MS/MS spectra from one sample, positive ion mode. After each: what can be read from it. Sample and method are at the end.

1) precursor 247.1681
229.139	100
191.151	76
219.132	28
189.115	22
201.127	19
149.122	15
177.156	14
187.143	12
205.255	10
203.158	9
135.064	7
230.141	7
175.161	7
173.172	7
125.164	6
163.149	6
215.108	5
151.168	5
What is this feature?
The ion is C16H23O2+. This scan alone may not settle the call. Much of the strong signal is not assigned to this ion. Elutes at 3.7 min.

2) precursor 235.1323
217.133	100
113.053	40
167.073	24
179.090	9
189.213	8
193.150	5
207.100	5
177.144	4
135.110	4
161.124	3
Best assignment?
The ion is C14H19O3+. This scan alone may not settle the call. Much of the strong signal is not assigned to this ion. Elutes at 3.7 min.

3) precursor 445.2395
445.240	100 [C20H38NaO9+ precursor]
195.099	63 [C9H16NaO3+]
253.141	63 [C12H22NaO4+]
181.084	54 [C8H14NaO3+]
313.163	47 [C14H26NaO6+]
371.208	44 [C19H31O7+ loss of CH7NaO2]
385.257	36
239.127	28 [C13H19O4+]
313.198	27 [C15H30NaO5+]
237.146	27 [C12H22NaO3+]
255.157	21 [C12H24NaO4+]
123.042	19 [C5H8NaO2+]
255.120	19 [C11H20NaO5+]
183.063	18 [C7H12NaO4+]
137.057	17 [C6H10NaO2+]
139.073	16 [C6H12NaO2+]
311.182	15 [C15H28NaO5+]
164.920	14
179.105	12 [C9H16NaO2+]
297.167	12 [C14H26NaO5+]
197.115	11 [C9H18NaO3+]
128.954	9
329.157	8 [C14H26NaO7+]
359.028	7
373.316	6
142.167	6
193.121	5
189.148	5 [C10H21O3+]
What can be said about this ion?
Ion formula probably C20H38NaO9+. (p = 0.69). Elutes at 4.0 min.

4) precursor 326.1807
133.086	100 [C6H13O3+]
221.102	31 [C9H17O6+]
326.183	29 [C13H28NO8+ precursor]
309.154	19 [C13H25O8+ loss of NH3]
133.050	19 [C5H9O4+]
165.088	12
177.112	11 [C8H17O4+]
255.157	9
221.138	8 [C10H21O5+]
177.076	5 [C7H13O5+]
211.130	4
209.115	4
151.073	4
Best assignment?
[M+NH4]+ of C13H24O8; a weak lead is 1,3,6,9,12,15,18-heptaoxacycloicosan-2-one, O=C1OCCOCCOCCOCCOCCOCCO1 or something close to it. (p = 0.51). Elutes at 4.5 min.
Chance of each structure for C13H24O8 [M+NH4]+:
1,3,6,9,12,15,18-heptaoxacycloicosan-2-one, O=C1OCCOCCOCCOCCOCCOCCO1 (0.40)
1,4,7,10,13,16-hexaoxacyclooctadecane-2-carboxylic acid, O=C(O)C1COCCOCCOCCOCCOCCO1 (0.05)
none of these (0.55)

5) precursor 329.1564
329.158	100 [C14H26NaO7+ precursor]
255.120	49 [C11H20NaO5+ loss of C3H6O2]
183.063	28 [C7H12NaO4+]
137.057	18 [C6H10NaO2+]
197.115	16 [C9H18NaO3+]
197.079	15 [C8H14NaO4+]
255.157	12 [C12H24NaO4+ loss of C2H2O3]
98.984	11
181.084	10 [C8H14NaO3+]
123.042	9 [C5H8NaO2+]
195.099	5 [C9H16NaO3+]
138.065	5
139.073	4 [C6H12NaO2+]
269.172	4
239.089	3 [C10H16NaO5+ loss of C4H10O2]
125.021	3 [C4H6NaO3+]
165.053	2 [C7H10NaO3+]
174.992	2
95.046	2
What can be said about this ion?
Ion formula probably C14H26NaO7+. This ion alone may not settle the call. (p = 0.63). Elutes at 3.8 min.

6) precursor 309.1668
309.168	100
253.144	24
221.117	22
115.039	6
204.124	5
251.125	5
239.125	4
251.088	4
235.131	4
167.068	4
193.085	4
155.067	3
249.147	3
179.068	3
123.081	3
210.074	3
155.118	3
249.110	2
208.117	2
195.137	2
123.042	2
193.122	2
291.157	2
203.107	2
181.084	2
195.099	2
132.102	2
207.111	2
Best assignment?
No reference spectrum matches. Formula candidates: C15H26NaO5+ (score 0.25, explains 79%). Losses from the precursor: C2H4O2 to 249.147. Low-mass fragments fit 155.118 C8H15N2O+, 132.102 C6H14NO2+, 123.081 C8H11O+, 115.039 C5H7O3+. Elutes at 4.0 min.

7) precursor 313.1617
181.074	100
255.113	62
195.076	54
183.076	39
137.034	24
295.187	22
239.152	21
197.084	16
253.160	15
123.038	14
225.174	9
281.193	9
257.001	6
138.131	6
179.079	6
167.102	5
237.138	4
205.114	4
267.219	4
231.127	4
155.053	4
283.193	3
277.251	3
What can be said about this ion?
Ion formula probably C14H26NaO6+. This scan alone may not settle the call. Much of the strong signal is not assigned to this ion. Elutes at 3.8 min.

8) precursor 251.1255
251.125	100 [C12H20NaO4+ precursor]
193.084	32 [C9H14NaO3+ loss of C3H6O]
233.117	8
149.060	4 [C9H9O2+]
205.122	4
123.080	2 [C8H11O+]
178.086	2
128.953	2
163.110	2 [C9H16NaO+ loss of C3H4O3]
233.153	1
151.074	1
123.117	1
What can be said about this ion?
Ion C12H20NaO4+, likely [M+Na]+ of C12H20O4; structure open. (p = 0.83). Elutes at 3.9 min.

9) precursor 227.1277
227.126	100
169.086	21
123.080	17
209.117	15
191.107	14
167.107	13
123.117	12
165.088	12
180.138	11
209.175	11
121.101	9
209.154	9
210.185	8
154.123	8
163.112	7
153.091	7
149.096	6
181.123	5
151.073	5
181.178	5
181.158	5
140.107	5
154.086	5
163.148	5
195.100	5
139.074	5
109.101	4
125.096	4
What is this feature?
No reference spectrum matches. Formula: undetermined. Losses from the precursor: H2O to 209.117, 2 H2O to 191.107, C2H4O2 to 167.107, CH2O2 + H2O to 163.112. Low-mass fragments fit 163.112 C11H15O+, 154.123 C9H16NO+, 149.096 C10H13O+, 125.096 C8H13O+, 123.117 C9H15+, 123.080 C8H11O+, 121.101 C9H13+, 109.101 C8H13+. Elutes at 4.1 min.

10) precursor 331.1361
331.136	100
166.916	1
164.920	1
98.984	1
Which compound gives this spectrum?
Ion formula probably C13H24NaO8+. This ion alone may not settle the call. Elutes at 3.9 min.

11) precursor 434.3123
376.259	100 [C21H34N3O3+ loss of C2H6N2]
434.313	45 [C23H40N5O3+ precursor]
133.086	16
100.112	15 [C6H14N+]
132.102	8 [C6H14NO2+]
155.071	6 [C8H11O3+]
99.044	6 [C5H7O2+]
334.182	5
313.898	5
134.090	4
302.145	4
260.707	4
145.877	3
165.046	3
175.175	3
Identity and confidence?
Ion formula probably C23H40N5O3+. (p = 0.51). Elutes at 4.5 min.

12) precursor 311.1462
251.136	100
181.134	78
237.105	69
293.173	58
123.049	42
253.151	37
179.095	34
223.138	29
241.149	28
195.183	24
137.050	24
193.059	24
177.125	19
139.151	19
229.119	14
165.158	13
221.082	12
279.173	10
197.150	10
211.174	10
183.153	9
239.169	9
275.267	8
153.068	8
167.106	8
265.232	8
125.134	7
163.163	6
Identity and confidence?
Ion formula probably C14H24NaO6+. This scan alone may not settle the call. Much of the strong signal is not assigned to this ion. Elutes at 3.9 min.

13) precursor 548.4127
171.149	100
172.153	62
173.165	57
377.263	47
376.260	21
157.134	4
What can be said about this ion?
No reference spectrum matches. Formula: undetermined. Low-mass fragments fit 173.165 C9H21N2O+, 171.149 C9H19N2O+. Elutes at 4.0 min.

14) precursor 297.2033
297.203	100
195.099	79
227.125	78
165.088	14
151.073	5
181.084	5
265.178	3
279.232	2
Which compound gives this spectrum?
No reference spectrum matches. Formula candidates: C15H30NaO4+ (score 0.17, explains 88%). Elutes at 3.9 min.

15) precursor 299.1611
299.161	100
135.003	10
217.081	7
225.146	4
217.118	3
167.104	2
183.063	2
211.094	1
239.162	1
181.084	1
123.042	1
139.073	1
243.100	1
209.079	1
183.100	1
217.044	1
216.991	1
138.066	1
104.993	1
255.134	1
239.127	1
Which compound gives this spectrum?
The ion is C17H24NaO3+. This ion alone may not settle the call. Elutes at 3.8 min.

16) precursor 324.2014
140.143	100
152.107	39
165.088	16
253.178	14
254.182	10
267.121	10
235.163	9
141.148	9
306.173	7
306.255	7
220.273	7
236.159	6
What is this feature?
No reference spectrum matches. Formula candidates: C14H30NO7+ (score 0.10, explains 35%). Low-mass fragments fit 140.143 C9H18N+. Elutes at 4.6 min.

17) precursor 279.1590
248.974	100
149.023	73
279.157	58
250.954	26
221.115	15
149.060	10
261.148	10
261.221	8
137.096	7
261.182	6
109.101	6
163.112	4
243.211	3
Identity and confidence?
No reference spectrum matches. Formula: undetermined. Losses from the precursor: H2O to 261.148. Low-mass fragments fit 137.096 C9H13O+, 109.101 C8H13+. Elutes at 4.2 min.

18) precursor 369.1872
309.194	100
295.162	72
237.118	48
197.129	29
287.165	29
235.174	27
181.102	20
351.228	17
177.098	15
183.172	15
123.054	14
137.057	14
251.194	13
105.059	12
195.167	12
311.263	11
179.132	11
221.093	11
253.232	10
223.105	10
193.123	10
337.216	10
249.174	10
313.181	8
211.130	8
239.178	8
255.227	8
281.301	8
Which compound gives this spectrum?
Ion formula probably C17H30NaO7+. This scan alone may not settle the call. Much of the strong signal is not assigned to this ion. Elutes at 3.8 min.

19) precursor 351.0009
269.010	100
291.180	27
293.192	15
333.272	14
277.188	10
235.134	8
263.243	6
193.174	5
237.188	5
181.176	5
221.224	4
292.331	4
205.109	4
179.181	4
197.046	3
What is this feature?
Probably not a sample metabolite as such: salt cluster ion, C8H12O8Na5+. This scan alone may not settle the call. (p = 0.95). Elutes at 3.8 min.

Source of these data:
Sample origin: Homo sapiens
Mass spectrometer: LTQ Orbitrap Velos
Preparation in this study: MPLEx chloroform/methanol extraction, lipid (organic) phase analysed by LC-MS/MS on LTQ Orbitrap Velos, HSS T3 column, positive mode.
This injection: time: 24 h; extract: MPLEx chloroform phase (lipids); material: primary human microvascular endothelial cells; method: lipidomics, positive mode, HSS T3 column, LTQ Orbitrap Velos; treatment: icMERS-CoV infection
Title: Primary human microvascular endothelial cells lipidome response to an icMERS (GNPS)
